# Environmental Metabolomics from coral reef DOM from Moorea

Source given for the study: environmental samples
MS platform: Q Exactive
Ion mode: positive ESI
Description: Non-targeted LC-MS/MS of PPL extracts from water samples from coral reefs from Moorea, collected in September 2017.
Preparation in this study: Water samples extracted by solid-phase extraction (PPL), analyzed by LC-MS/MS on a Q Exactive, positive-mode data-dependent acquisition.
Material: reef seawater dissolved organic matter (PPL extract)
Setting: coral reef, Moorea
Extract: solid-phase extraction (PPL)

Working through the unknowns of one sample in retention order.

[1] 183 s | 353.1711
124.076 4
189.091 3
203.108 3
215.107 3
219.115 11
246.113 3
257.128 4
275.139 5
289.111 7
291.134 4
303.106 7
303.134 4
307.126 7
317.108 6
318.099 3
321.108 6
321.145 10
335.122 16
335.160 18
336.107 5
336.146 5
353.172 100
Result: Fragments with one fitting formula: 124.076 C7H10NO+.

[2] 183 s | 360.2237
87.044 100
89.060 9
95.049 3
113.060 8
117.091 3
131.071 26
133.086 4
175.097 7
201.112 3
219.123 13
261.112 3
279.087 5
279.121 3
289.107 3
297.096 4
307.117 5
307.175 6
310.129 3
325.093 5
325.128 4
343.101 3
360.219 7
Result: Fragments with one fitting formula: 131.071 C6H11O3+, 113.060 C6H9O2+, 89.060 C4H9O2+, 87.044 C4H7O2+.

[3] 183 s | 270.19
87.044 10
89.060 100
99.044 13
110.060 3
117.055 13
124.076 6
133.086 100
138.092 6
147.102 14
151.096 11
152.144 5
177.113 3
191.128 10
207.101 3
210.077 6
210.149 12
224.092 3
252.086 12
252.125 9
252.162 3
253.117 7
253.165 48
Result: Fragments with one fitting formula: 152.144 C10H18N+, 151.096 C6H15O4+, 138.092 C8H12NO+, 124.076 C7H10NO+.

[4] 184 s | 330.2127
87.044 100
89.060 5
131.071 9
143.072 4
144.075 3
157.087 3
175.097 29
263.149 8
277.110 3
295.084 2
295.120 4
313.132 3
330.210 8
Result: Fragments with one fitting formula: 89.060 C4H9O2+, 87.044 C4H7O2+.

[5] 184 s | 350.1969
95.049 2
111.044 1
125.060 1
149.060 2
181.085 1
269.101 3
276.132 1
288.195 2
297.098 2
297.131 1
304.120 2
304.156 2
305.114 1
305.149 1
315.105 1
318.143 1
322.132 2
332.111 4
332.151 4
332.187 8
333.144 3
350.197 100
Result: Fragments with one fitting formula: 125.060 C7H9O2+, 111.044 C6H7O2+, 95.049 C6H7O+.

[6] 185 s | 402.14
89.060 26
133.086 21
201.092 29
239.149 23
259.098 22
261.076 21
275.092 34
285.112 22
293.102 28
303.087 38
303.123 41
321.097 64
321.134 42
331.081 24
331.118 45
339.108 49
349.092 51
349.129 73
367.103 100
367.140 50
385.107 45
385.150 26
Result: Fragments with one fitting formula: 133.086 C6H13O3+, 89.060 C4H9O2+.

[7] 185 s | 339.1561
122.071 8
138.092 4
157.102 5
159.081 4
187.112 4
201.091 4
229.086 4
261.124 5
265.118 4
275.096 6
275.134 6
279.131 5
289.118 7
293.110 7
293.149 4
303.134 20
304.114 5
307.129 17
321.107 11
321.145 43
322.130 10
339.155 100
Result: Fragments with one fitting formula: 157.102 C12H13+, 138.092 C8H12NO+, 122.071 C6H8N3+.

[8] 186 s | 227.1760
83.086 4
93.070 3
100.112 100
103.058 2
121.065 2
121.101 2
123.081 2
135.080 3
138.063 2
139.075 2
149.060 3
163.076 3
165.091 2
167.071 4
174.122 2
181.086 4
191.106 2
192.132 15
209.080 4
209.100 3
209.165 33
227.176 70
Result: Fragments with one fitting formula: 100.112 C6H14N+.

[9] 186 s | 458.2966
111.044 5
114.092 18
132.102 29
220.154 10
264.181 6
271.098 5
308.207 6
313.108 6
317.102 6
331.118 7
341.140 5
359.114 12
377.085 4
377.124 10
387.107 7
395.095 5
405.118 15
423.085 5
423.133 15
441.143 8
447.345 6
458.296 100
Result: Fragments with one fitting formula: 132.102 C6H14NO2+, 114.092 C6H12NO+, 111.044 C6H7O2+.

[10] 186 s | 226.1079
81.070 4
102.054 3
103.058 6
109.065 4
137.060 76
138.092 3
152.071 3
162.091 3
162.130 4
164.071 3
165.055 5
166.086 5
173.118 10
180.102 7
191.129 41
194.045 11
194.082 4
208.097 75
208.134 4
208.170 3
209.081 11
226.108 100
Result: Fragments with one fitting formula: 137.060 C8H9O2+, 109.065 C7H9O+.

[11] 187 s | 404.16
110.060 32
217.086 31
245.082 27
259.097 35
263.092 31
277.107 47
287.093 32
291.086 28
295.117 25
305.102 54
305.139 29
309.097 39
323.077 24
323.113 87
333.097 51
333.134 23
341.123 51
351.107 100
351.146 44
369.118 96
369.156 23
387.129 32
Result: Reads as metal adduct ion. Estimated probability 0.72.

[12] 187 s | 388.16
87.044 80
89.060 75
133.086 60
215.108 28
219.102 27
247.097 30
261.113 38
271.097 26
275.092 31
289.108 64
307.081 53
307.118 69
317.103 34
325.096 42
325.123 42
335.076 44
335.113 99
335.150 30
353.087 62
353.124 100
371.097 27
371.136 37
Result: Fragments with one fitting formula: 133.086 C6H13O3+, 89.060 C4H9O2+, 87.044 C4H7O2+.

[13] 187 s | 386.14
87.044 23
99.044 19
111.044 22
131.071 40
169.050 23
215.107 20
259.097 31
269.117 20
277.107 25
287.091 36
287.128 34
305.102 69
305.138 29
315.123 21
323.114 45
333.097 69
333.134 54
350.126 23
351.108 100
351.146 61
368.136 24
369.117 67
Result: Fragments with one fitting formula: 169.050 C8H9O4+, 131.071 C6H11O3+, 111.044 C6H7O2+, 99.044 C5H7O2+, 87.044 C4H7O2+.

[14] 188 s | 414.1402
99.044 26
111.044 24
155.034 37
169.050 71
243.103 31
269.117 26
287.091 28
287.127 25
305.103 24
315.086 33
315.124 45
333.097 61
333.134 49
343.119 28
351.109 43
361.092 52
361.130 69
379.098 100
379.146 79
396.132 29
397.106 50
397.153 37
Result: Fragments with one fitting formula: 169.050 C8H9O4+, 155.034 C7H7O4+, 111.044 C6H7O2+, 99.044 C5H7O2+.

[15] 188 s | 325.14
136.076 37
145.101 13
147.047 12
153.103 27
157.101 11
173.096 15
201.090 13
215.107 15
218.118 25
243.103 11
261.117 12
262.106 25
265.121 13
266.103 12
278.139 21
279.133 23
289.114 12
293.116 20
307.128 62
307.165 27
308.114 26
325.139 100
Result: Fragments with one fitting formula: 157.101 C12H13+, 153.103 C8H13N2O+, 145.101 C11H13+, 136.076 C8H10NO+.

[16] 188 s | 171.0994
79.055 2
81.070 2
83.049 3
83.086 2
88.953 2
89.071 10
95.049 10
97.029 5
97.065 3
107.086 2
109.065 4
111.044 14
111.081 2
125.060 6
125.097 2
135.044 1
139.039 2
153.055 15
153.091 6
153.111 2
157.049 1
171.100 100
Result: Fragments with one fitting formula: 125.060 C7H9O2+, 111.044 C6H7O2+, 97.065 C6H9O+, 97.029 C5H5O2+, 95.049 C6H7O+.

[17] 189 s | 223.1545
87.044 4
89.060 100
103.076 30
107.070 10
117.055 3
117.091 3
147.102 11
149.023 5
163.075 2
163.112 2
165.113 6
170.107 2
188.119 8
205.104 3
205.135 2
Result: Fragments with one fitting formula: 165.113 C7H17O4+, 147.102 C7H15O3+, 107.070 C4H11O3+, 103.076 C5H11O2+, 89.060 C4H9O2+.

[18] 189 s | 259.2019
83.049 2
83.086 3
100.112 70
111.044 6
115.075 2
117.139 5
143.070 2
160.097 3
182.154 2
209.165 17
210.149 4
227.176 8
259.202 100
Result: Fragments with one fitting formula: 117.139 C6H17N2+, 100.112 C6H14N+.

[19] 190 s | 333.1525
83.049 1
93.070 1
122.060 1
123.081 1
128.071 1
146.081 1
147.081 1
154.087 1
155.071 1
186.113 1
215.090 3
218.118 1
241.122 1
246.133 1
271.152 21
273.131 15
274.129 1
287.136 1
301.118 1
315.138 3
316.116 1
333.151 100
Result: Fragments with one fitting formula: 154.087 C8H12NO2+, 146.081 C6H12NO3+, 128.071 C6H10NO2+.

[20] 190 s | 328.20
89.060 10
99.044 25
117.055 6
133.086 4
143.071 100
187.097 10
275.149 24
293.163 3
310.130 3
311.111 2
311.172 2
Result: Fragments with one fitting formula: 117.055 C5H9O3+, 99.044 C5H7O2+, 89.060 C4H9O2+.

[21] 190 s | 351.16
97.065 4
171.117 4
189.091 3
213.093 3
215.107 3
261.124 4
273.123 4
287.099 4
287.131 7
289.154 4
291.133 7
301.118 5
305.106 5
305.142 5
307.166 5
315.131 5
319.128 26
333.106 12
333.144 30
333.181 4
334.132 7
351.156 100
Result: Likely calcium adduct ion: CaC16H27N2O4+. Estimated probability 0.59.

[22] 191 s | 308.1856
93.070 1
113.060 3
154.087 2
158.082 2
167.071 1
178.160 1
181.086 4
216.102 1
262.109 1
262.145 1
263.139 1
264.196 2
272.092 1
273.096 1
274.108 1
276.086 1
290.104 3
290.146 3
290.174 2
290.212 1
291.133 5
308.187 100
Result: Reads as metal adduct ion. Estimated probability 0.57.
